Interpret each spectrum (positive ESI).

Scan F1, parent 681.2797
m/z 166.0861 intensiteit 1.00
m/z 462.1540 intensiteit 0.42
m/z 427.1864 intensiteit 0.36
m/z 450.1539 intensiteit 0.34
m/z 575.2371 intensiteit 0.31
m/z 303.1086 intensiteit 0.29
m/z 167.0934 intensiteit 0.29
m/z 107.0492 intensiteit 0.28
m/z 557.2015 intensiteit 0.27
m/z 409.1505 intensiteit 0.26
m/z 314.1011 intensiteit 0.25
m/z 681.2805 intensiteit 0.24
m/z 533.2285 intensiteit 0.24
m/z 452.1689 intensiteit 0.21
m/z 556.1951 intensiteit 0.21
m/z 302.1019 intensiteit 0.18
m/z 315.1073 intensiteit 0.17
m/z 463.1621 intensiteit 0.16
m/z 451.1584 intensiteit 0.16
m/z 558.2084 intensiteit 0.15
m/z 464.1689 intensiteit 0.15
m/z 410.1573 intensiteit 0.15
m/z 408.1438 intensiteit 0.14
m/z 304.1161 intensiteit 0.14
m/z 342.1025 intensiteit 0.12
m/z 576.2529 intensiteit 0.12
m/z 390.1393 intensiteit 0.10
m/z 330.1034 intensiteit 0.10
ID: Formula: undetermined. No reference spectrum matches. RT 5.1 min.

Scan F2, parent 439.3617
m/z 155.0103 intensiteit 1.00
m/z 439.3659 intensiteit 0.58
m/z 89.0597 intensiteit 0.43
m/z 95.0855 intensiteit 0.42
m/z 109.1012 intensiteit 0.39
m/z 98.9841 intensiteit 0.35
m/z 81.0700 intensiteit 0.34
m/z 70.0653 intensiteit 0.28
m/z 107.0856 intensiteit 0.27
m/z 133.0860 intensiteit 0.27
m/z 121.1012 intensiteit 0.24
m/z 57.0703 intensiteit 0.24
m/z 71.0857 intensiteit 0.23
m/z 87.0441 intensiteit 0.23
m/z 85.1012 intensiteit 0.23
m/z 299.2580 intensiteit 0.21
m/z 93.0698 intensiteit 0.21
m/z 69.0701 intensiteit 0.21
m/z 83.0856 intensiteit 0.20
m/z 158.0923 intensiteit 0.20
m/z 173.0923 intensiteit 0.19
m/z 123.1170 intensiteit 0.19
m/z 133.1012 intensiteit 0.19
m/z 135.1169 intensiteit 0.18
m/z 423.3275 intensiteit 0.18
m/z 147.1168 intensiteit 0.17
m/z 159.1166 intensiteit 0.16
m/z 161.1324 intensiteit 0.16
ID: Tentative composition C24H47N4O3+. Class: Carboxylic acids and derivatives. (p = 0.89). RT 5.2 min.
Peak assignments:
57.0703: C4H9+
69.0701: C5H9+
70.0653: C4H8N+
71.0857: C5H11+
81.0700: C6H9+
83.0856: C6H11+
85.1012: C6H13+
87.0441: C4H7O2+
93.0698: C7H9+
95.0855: C7H11+
107.0856: C8H11+
109.1012: C8H13+
121.1012: C9H13+
123.1170: C9H15+
133.1012: C10H13+
135.1169: C10H15+
147.1168: C11H15+
158.0923: C6H12N3O2+
159.1166: C12H15+
161.1324: C12H17+
173.0923: C7H13N2O3+
299.2580: C18H35O3+
439.3659: precursor

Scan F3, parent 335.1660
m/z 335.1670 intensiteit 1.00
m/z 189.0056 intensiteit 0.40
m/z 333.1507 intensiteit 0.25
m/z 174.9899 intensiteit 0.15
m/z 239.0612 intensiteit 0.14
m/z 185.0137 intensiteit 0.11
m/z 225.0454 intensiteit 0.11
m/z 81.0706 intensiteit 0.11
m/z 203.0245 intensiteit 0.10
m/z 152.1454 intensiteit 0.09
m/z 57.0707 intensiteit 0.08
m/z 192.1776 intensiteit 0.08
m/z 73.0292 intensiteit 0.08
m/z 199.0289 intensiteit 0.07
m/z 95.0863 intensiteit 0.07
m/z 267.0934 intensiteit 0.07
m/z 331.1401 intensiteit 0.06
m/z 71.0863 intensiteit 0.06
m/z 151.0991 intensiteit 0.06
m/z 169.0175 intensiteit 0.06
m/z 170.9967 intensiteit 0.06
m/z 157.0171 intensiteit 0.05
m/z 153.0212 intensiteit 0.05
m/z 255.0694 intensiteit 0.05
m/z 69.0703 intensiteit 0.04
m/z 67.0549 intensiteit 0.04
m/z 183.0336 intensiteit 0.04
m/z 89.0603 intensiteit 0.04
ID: Low-mass fragments fit 95.0863 C7H11+, 89.0603 C4H9O2+, 81.0706 C6H9+, 73.0292 C3H5O2+, 71.0863 C5H11+, 69.0703 C5H9+, 67.0549 C5H7+, 57.0707 C4H9+. Formula: undetermined. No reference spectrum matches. RT 5.7 min.

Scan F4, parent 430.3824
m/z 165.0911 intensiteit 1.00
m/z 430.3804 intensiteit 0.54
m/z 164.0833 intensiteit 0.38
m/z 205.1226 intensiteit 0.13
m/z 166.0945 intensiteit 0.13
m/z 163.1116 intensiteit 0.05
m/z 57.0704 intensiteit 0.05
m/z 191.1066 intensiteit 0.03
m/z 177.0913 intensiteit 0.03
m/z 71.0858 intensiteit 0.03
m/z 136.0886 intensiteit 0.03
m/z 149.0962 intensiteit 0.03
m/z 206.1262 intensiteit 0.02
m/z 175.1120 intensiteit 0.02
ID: Formula: undetermined. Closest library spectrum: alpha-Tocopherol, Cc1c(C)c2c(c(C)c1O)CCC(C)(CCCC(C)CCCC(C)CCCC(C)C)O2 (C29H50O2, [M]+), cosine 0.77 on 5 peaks; too weak to name it. RT 7.0 min.

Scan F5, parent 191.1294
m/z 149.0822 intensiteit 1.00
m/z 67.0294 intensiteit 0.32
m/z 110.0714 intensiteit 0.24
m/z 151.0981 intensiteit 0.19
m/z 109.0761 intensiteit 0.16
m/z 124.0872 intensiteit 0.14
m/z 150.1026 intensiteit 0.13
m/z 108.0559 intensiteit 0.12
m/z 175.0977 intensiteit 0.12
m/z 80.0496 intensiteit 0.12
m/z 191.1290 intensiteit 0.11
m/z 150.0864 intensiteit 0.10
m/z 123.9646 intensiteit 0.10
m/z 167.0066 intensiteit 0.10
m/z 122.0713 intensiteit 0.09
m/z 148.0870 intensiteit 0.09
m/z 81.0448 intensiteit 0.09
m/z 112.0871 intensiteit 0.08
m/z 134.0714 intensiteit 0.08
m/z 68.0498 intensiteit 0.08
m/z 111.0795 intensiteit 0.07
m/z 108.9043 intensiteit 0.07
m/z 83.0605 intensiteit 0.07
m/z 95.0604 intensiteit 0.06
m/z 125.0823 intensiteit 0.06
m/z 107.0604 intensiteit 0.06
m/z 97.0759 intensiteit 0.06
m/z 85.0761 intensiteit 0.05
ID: Tentative composition C10H15N4+. Another ion of the same compound would help confirm this. (p = 0.55). RT 6.7 min.
Peak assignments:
67.0294: C3H3N2+
68.0498: C4H6N+
80.0496: C5H6N+
81.0448: C4H5N2+
83.0605: C4H7N2+
85.0761: C4H9N2+
95.0604: C5H7N2+ (loss of C5H8N2)
97.0759: C5H9N2+ (loss of C5H6N2)
107.0604: C6H7N2+ (loss of C4H8N2)
108.0559: C5H6N3+ (loss of C5H9N)
109.0761: C6H9N2+ (loss of C4H6N2)
110.0714: C5H8N3+ (loss of C5H7N)
112.0871: C5H10N3+ (loss of C5H5N)
122.0713: C6H8N3+ (loss of C4H7N)
124.0872: C6H10N3+ (loss of C4H5N)
125.0823: C5H9N4+ (loss of C5H6)
134.0714: C7H8N3+ (loss of C3H7N)
148.0870: C8H10N3+ (loss of C2H5N)
149.0822: C7H9N4+ (loss of C3H6)
150.1026: C8H12N3+ (loss of C2H3N)
151.0981: C7H11N4+ (loss of C3H4)
175.0977: C9H11N4+ (loss of CH4)
191.1290: precursor

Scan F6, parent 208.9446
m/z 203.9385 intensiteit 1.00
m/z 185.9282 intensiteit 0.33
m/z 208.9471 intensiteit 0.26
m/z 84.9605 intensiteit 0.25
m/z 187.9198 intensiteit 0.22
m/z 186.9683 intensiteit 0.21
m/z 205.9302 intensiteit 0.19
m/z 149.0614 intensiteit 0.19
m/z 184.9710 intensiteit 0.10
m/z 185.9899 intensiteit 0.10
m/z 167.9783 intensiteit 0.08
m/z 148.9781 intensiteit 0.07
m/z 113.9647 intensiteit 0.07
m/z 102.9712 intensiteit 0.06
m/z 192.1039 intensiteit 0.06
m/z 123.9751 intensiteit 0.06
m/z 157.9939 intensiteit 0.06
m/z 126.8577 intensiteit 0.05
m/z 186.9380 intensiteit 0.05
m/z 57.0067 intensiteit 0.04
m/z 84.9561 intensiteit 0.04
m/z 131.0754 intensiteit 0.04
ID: Likely inorganic or metal-containing ion. (p = 0.80). RT 8.2 min.

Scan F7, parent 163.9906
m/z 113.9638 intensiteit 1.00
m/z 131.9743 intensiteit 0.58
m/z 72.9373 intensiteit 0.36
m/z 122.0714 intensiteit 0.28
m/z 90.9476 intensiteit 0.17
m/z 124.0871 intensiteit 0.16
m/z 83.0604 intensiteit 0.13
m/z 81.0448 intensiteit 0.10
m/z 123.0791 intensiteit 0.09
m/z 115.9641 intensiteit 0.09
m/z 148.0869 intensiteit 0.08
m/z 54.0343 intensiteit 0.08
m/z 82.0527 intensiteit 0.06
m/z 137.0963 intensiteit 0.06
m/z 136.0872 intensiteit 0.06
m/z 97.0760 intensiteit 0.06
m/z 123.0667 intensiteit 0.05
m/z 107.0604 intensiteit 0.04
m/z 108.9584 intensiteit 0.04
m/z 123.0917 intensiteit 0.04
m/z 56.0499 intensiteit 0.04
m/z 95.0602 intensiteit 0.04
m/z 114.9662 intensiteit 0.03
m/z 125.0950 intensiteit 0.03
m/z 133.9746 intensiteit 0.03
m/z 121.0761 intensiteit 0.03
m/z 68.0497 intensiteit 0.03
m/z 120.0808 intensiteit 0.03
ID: Probably not a sample metabolite as such: iron adduct ion, FeC5H6N3+. (p = 0.82). RT 5.7 min.

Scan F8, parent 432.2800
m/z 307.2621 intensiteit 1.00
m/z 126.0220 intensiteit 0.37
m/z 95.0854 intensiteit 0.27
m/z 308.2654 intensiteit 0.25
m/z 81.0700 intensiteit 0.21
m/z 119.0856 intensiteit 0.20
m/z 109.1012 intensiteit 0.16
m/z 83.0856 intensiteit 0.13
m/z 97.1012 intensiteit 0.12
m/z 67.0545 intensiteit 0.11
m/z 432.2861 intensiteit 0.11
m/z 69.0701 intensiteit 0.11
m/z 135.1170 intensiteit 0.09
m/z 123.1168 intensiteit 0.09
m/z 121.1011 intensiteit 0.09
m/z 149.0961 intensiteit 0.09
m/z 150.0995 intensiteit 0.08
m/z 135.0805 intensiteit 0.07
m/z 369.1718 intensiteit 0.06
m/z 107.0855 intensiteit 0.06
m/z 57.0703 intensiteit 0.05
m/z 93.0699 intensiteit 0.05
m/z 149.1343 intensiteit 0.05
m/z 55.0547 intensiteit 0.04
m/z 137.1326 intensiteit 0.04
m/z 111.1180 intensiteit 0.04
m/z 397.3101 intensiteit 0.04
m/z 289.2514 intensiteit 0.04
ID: Likely formula C22H41NO5S ([M+H]+, ion C22H42NO5S+). This scan alone may not settle the call. (p = 0.78). RT 5.4 min.
Peak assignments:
55.0547: C4H7+
57.0703: C4H9+
67.0545: C5H7+
69.0701: C5H9+
81.0700: C6H9+
83.0856: C6H11+
93.0699: C7H9+
95.0854: C7H11+
97.1012: C7H13+
107.0855: C8H11+
109.1012: C8H13+
119.0856: C9H11+
121.1011: C9H13+
123.1168: C9H15+
126.0220: C2H8NO3S+
135.0805: C9H11O+
135.1170: C10H15+
137.1326: C10H17+
149.0961: C10H13O+
307.2621: C20H35O2+

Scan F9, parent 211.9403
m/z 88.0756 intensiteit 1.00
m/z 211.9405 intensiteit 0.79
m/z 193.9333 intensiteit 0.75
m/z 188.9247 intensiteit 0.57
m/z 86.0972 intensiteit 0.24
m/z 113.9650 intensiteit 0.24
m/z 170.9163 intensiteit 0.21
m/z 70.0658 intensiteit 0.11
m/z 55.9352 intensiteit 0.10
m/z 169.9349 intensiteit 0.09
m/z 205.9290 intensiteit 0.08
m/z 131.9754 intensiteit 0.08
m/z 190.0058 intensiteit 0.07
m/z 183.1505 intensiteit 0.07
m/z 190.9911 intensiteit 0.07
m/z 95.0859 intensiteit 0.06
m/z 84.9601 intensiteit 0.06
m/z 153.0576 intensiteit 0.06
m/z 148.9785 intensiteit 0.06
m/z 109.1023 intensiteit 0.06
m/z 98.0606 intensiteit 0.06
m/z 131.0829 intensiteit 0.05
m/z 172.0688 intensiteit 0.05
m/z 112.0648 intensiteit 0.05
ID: Tentative composition C3H3NO6PS+. This scan alone may not settle the call. RT 8.4 min.

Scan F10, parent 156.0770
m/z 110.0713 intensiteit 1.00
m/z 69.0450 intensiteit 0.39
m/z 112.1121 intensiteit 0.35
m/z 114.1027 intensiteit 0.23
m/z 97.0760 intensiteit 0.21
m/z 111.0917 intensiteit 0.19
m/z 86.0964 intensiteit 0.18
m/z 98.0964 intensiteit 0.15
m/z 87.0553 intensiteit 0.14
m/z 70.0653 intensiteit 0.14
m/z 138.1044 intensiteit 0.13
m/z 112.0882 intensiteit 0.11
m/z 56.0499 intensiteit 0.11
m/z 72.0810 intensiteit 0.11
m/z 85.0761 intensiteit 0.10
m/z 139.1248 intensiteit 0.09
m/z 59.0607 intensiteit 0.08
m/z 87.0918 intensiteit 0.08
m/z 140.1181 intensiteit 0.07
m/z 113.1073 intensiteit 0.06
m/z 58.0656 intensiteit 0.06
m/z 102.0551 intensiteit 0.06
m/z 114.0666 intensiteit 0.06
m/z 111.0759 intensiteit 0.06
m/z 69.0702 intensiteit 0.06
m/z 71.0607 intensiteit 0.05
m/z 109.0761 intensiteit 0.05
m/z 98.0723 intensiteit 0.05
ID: [M+H]+ of C6H9N3O2; best candidate, uncertain: histidine, NC(Cc1c[nH]cn1)C(=O)O. (p = 0.62). RT 7.6 min.
Candidates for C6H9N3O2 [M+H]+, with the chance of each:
histidine, NC(Cc1c[nH]cn1)C(=O)O: 62%
not listed: 38%
Peak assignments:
56.0499: C3H6N+
58.0656: C3H8N+ (loss of C3H2N2O2)
59.0607: C2H7N2+ (loss of C4H3NO2)
69.0450: C3H5N2+ (loss of C3H5NO2)
69.0702: C5H9+ (loss of CHN3O2)
70.0653: C4H8N+ (loss of C2H2N2O2)
71.0607: C3H7N2+ (loss of C3H3NO2)
72.0810: C4H10N+ (loss of C2N2O2)
85.0761: C4H9N2+ (loss of C2HNO2)
87.0553: C3H7N2O+ (loss of C3H3NO)
97.0760: C5H9N2+ (loss of CHNO2)
102.0551: C4H8NO2+ (loss of C2H2N2)
110.0713: C5H8N3+ (loss of CH2O2)
114.0666: C4H8N3O+ (loss of C2H2O)

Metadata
Source: Mus musculus
MS platform: Q-Exactive
Preparation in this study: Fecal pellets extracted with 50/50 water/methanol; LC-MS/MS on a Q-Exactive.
Time: collection 8
Genotype: LDLR knockout
Extract: 50/50 water/methanol
Treatment: intermittent hypoxia (IHH)
Setting: In chamber
Medium: high-fat diet
Cage: 9
Material: feces
Dose: 4 weeks
Latitude and longitude as deposited: 32.84 N, 117.26 W
Dataset: Mouse Fecal Metabolites
Accession: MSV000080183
